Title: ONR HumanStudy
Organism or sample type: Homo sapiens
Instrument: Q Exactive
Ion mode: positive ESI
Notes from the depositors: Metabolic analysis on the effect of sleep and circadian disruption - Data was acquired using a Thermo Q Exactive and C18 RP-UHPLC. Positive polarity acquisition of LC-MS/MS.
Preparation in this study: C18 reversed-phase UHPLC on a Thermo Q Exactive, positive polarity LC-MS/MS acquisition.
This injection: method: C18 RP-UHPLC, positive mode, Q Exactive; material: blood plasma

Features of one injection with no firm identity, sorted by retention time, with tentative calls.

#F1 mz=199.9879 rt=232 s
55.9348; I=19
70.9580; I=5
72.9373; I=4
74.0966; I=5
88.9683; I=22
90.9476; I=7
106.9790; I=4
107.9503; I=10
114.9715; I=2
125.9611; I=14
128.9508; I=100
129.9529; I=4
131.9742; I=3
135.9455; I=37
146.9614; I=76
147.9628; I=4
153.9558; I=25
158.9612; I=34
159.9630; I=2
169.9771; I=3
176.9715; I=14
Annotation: Reads as inorganic or metal-containing ion.

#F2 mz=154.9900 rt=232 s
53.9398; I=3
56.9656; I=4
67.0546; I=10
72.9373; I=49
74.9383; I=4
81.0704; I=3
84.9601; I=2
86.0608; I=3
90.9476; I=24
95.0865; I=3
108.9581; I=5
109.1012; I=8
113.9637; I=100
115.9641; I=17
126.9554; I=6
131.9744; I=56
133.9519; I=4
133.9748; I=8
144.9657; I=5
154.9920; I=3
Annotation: Reads as inorganic or metal-containing ion.

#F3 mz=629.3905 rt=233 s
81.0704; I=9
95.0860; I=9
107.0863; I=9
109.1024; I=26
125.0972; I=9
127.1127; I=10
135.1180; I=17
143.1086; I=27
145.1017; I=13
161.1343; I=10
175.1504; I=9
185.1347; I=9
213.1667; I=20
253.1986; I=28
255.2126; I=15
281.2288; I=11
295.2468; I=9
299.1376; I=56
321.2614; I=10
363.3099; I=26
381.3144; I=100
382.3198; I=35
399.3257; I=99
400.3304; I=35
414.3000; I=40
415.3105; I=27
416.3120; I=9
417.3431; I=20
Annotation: The ion is C33H57O11+. A better scan would help confirm this.

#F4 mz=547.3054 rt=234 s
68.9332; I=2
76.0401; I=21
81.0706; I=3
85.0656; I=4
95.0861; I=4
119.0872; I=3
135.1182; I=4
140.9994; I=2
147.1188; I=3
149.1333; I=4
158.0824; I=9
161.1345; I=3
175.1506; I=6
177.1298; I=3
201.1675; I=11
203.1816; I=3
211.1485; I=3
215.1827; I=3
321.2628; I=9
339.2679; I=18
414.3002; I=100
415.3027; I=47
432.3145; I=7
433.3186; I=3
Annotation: [M+NH4]+ of C26H43NO8S; a weak lead is CC(CCC(=O)NCC(=O)O)C1CCC2C3C(O)CC4CC(OS(=O)(=O)O)CCC4(C)C3CCC12C or something close to it.
Annotated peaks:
76.0401 C2H6NO2+
85.0656 C5H9O+
149.1333 C11H17+
175.1506 C10H23S+
201.1675 C12H25S+
339.2679 C24H35O+
432.3145 C23H46NO4S+
Chance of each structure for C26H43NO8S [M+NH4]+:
CC(CCC(=O)NCC(=O)O)C1CCC2C3C(O)CC4CC(OS(=O)(=O)O)CCC4(C)C3CCC12C: 0.21
glycodeoxycholic acid 3-sulfate, CC(CCC(=O)NCC(=O)O)C1CCC2C3CCC4CC(OS(=O)(=O)O)CCC4(C)C3CC(O)C12C: 0.05
glycochenodeoxycholic acid 7-sulfate, CC(CCC(=O)NCC(=O)O)C1CCC2C3C(OS(=O)(=O)O)CC4CC(O)CCC4(C)C3CCC12C: 0.03
none of these: 0.71

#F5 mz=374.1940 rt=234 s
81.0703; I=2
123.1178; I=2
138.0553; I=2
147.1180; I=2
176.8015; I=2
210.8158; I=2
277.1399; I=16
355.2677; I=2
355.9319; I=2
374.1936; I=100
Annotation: C19H29NNaO5+; most likely C19H29NO5 as [M+Na]+. No structure assigned.
Annotated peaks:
81.0703 C6H9+
123.1178 C9H15+
138.0553 C7H8NO2+
147.1180 C11H15+
277.1399 C14H22NaO4+
374.1936 C19H29NNaO5+ precursor

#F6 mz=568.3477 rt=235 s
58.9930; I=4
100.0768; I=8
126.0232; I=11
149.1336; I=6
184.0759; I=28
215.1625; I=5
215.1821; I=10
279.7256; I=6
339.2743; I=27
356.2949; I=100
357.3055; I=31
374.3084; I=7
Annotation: C30H50NO9+; most likely C30H49NO9 as [M+H]+. No structure assigned.
Annotated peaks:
100.0768 C5H10NO+
149.1336 C11H17+
184.0759 C12H10NO+
215.1625 C12H23O3+
356.2949 C24H38NO+
Chance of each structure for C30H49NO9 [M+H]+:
CC(CCC(N)=O)C1CCC2C3CCC4CC(OC5OC(C(=O)O)C(O)C(O)C5O)CCC4(C)C3CC(O)C12C (in silico): 0.17
CC(CCC(N)=O)C1CCC2C3C(O)CC4CC(OC5OC(C(=O)O)C(O)C(O)C5O)CCC4(C)C3CCC12C (in silico): 0.05
none of these: 0.78

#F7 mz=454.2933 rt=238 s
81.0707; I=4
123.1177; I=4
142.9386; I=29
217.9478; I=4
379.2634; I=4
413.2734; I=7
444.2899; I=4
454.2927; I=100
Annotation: The ion is C26H41NNaO4+. Another ion of the same compound would help confirm this.

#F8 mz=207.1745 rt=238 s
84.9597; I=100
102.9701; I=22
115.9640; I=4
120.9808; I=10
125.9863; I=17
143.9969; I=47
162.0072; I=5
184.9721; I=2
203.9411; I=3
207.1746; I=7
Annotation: Ion formula probably C14H23O+. A better scan would help confirm this. Much of the strong signal is not assigned to this ion.

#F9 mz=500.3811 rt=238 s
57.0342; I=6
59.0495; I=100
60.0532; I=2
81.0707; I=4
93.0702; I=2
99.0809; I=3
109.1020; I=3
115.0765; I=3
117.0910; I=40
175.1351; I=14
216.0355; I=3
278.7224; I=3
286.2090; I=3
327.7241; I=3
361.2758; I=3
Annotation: [M+NH4]+ of C24H50O9, probably PPG (8), CC(O)COC(C)COC(C)COC(C)COC(C)COC(C)COC(C)COC(C)CO.
Annotated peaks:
57.0342 C3H5O+
59.0495 C3H7O+
117.0910 C6H13O2+
175.1351 C12H17N+•
Chance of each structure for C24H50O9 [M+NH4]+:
PPG (8), CC(O)COC(C)COC(C)COC(C)COC(C)COC(C)COC(C)COC(C)CO: 0.71
CC(O)COC(C)COC(C)COC(C)COCC(C)OCC(C)OCC(C)OCC(C)O: 0.06
none of these: 0.23

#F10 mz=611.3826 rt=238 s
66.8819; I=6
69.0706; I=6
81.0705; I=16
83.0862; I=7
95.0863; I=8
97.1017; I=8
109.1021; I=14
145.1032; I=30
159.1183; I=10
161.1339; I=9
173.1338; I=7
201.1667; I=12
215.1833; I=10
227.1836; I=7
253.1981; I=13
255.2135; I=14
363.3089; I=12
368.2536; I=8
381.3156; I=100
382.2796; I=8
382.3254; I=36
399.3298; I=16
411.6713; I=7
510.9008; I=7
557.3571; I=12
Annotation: Ion formula probably C33H55O10+. A better scan would help confirm this.
Annotated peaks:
69.0706 C5H9+
81.0705 C6H9+
83.0862 C6H11+
95.0863 C7H11+
97.1017 C7H13+
109.1021 C8H13+
173.1338 C13H17+
363.3089 C20H43O5+
381.3156 C27H41O+
382.3254 C27H42O+•

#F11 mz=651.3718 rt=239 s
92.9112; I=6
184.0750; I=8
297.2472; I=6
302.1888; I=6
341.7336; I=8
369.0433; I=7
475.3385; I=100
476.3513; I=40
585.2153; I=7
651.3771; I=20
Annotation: Ion formula probably C33H56NaO11+.
Annotated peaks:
369.0433 C13H14NaO11+
475.3385 C27H48NaO5+
476.3513 C29H48O5+•
651.3771 C33H56NaO11+ precursor

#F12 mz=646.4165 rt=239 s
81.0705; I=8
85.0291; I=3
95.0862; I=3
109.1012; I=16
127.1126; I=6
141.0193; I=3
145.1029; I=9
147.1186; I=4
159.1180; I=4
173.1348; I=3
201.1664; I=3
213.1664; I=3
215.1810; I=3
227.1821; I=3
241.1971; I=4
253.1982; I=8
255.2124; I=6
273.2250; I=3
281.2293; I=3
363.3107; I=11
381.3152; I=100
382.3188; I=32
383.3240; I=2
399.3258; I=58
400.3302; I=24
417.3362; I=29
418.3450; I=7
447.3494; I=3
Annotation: C33H60NO11+; most likely C33H56O11 as [M+NH4]+. No structure assigned.

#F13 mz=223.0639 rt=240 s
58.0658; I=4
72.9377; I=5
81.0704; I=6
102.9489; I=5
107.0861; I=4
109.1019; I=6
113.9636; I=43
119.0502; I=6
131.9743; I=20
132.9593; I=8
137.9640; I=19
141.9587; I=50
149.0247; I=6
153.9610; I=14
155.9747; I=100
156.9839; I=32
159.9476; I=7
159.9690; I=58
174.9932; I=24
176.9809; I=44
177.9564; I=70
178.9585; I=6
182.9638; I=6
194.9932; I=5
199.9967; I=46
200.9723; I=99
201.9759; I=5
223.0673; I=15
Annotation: Reads as inorganic or metal-containing ion. A better scan would help confirm this.

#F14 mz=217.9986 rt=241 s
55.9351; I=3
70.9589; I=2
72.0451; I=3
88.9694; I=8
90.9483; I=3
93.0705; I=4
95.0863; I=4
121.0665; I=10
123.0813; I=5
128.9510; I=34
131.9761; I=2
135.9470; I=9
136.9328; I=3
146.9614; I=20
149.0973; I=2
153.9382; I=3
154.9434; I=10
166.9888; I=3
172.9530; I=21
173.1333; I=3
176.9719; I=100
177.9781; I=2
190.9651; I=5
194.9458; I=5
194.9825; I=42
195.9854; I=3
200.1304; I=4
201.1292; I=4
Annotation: Reads as inorganic or metal-containing ion.

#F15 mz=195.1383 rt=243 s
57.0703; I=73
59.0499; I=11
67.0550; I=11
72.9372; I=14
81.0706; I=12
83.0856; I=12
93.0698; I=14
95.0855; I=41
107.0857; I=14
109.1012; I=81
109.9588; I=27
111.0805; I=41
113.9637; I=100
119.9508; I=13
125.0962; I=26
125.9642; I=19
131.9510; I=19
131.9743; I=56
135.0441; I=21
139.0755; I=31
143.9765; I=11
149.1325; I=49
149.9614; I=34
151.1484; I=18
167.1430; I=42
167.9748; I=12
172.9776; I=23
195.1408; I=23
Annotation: The ion is C12H19O2+.
Annotated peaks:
57.0703 C4H9+
59.0499 C3H7O+
67.0550 C5H7+
81.0706 C6H9+
83.0856 C6H11+
93.0698 C7H9+
95.0855 C7H11+
107.0857 C8H11+
109.1012 C8H13+
111.0805 C7H11O+
125.0962 C8H13O+
139.0755 C8H11O2+
149.1325 C11H17+
151.1484 C11H19+
167.1430 C11H19O+

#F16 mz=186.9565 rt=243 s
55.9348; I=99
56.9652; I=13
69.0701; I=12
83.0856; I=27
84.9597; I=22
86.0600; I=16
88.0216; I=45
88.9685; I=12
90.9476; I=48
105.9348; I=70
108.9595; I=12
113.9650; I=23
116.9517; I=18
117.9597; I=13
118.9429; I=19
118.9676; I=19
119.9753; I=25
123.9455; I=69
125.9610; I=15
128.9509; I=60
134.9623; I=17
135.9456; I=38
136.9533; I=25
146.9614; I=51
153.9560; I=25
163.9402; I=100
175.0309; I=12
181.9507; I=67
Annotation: Reads as inorganic or metal-containing ion.

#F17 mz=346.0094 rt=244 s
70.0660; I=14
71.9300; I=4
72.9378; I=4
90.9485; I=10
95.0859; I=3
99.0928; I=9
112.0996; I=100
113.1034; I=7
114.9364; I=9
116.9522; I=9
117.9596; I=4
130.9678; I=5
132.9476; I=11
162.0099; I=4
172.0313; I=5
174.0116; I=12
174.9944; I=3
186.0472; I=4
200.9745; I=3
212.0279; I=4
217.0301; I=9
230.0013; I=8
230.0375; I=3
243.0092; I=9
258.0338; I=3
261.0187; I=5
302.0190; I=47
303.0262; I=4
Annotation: Neutral losses: CO2 to 302.0190. Small ions: 99.0928 C5H11N2+, 70.0660 C4H8N+. No confident formula. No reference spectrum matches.

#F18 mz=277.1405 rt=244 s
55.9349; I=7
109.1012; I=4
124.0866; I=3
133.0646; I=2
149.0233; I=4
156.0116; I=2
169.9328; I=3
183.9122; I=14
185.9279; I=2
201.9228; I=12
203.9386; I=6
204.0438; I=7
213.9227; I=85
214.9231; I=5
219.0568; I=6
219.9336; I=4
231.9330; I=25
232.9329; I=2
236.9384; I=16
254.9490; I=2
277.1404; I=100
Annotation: Ion formula probably C14H22NaO4+. Another ion of the same compound would help confirm this. Much of the strong signal is not assigned to this ion.

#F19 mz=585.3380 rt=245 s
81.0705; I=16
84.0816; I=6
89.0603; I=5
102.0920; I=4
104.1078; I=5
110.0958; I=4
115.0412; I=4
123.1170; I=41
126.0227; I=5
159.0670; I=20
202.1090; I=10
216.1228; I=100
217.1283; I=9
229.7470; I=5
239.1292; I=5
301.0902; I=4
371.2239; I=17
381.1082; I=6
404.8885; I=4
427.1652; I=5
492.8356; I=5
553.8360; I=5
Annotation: Ion formula probably C29H49N2O10+.
Annotated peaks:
81.0705 C6H9+
84.0816 C5H10N+
89.0603 C4H9O2+
104.1078 C5H14NO+
110.0958 C7H12N+
123.1170 C9H15+
159.0670 C10H9NO+•
202.1090 C12H14N2O+•
216.1228 C10H18NO4+
239.1292 C13H19O4+
301.0902 C13H17O8+
